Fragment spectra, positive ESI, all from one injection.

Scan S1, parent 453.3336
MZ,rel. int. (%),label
187.0355,100,C9H8NaO3+
453.3336,19,precursor
188.0387,15,
205.0461,4,
Tentative composition C28H46NaO3+. Retention 10.6 min.
Ranked candidates for C28H46O3 [M+Na]+: Cc1c(O)cc2c(c1C=O)OC(C)(CCCC(C)CCCC(C)CCCC(C)C)CC2: 0.11; Cc1cc(O)c(C=O)c2c1OC(C)(CCCC(C)CCCC(C)CCCC(C)C)CC2: 0.10; CC(=O)c1c(O)ccc2c1OC(C)(CCCC(C)CCCC(C)CCCC(C)C)CC2: 0.06; CC(=O)c1cc2c(cc1O)OC(C)(CCCC(C)CCCC(C)CCCC(C)C)CC2: 0.04; other: 0.69

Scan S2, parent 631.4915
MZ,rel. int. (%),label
631.4918,100,precursor
319.2254,14,
629.4781,10,
375.2504,8,C21H36NaO4+
313.2740,5,C19H37O3+
560.4409,5,
339.2867,4,
349.2364,3,C21H33O4+
561.4567,3,
Tentative composition C37H68NaO6+. Retention 11.0 min.

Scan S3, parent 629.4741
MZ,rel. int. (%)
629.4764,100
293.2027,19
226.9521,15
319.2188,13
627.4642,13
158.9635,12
Tentative composition C37H66NaO6+. A better scan would help confirm this. Retention 10.7 min.

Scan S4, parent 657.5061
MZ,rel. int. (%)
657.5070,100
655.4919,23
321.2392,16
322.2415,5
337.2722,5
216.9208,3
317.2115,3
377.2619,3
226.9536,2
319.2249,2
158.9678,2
The ion is C39H70NaO6+. Retention 10.9 min.

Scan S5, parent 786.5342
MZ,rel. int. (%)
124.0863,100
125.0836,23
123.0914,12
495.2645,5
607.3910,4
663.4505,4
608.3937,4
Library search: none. No confident formula. Small ions: 124.0863 C6H10N3+, 123.0914 C7H11N2+. Retention 11.7 min.

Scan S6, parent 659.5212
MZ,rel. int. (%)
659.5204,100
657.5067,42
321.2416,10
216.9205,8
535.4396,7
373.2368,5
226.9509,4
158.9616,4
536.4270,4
The ion is C39H72NaO6+. Retention 11.2 min.

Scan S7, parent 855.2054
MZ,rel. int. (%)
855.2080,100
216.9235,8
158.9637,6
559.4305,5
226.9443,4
Likely siloxane background ion. A better scan would help confirm this. Retention 10.9 min.

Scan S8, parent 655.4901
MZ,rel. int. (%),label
655.4899,100,precursor
319.2222,8,C18H32NaO3+
653.4717,5,
321.2374,5,C18H34NaO3+
158.9655,4,
317.2084,3,C18H30NaO3+
375.2472,3,
216.9203,3,
337.2748,2,C21H37O3+
Tentative composition C39H68NaO6+. A better scan would help confirm this. Retention 10.7 min.

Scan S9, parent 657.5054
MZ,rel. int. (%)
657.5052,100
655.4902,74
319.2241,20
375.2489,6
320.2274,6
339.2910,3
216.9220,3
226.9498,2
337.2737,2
The ion is C39H70NaO6+. Retention 10.7 min.

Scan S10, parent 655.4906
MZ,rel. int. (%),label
655.4912,100,precursor
319.2233,20,C18H32NaO3+
375.2523,7,C23H35O4+
337.2740,4,C21H37O3+
320.2317,4,
216.9257,4,
653.4769,4,
226.9488,3,
321.2382,2,C18H34NaO3+
C39H68NaO6+; most likely C39H68O6 as [M+Na]+. No structure assigned. Retention 10.7 min.

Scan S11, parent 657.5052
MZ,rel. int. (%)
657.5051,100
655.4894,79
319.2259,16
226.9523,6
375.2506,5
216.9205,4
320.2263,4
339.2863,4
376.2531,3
Tentative composition C39H70NaO6+. Retention 10.7 min.

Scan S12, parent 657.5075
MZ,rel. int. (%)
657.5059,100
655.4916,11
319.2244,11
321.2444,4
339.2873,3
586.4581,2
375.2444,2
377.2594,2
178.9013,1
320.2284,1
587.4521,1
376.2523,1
The ion is C39H70NaO6+. Retention 11.0 min.

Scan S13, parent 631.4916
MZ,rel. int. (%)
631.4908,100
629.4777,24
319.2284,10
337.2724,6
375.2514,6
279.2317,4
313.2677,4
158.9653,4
The ion is C37H68NaO6+. A better scan would help confirm this. Retention 10.7 min.

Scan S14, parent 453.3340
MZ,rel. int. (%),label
187.0361,100,C9H8NaO3+
188.0405,13,
453.3343,11,precursor
184.8869,3,
205.0462,3,
Tentative composition C28H46NaO3+. Retention 10.7 min.
Ranked candidates for C28H46O3 [M+Na]+: Cc1c(O)cc2c(c1C=O)OC(C)(CCCC(C)CCCC(C)CCCC(C)C)CC2: 0.11; Cc1cc(O)c(C=O)c2c1OC(C)(CCCC(C)CCCC(C)CCCC(C)C)CC2: 0.10; CC(=O)c1c(O)ccc2c1OC(C)(CCCC(C)CCCC(C)CCCC(C)C)CC2: 0.06; CC(=O)c1cc2c(cc1O)OC(C)(CCCC(C)CCCC(C)CCCC(C)C)CC2: 0.04; other: 0.69

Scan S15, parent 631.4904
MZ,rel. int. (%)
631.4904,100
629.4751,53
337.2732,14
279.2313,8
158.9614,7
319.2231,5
The ion is C37H68NaO6+. A better scan would help confirm this. Retention 10.7 min.

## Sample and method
Source given for the study: food metagenome
Instrument: maXis
Preparation in this study: Ethanol extraction (FoodOmics protocol); C18 reversed-phase UHPLC; Bruker maXis Impact qTOF, positive polarity, MS and MS/MS.
Method: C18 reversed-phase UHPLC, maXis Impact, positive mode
Extract: ethanol
Material: turkey
Title: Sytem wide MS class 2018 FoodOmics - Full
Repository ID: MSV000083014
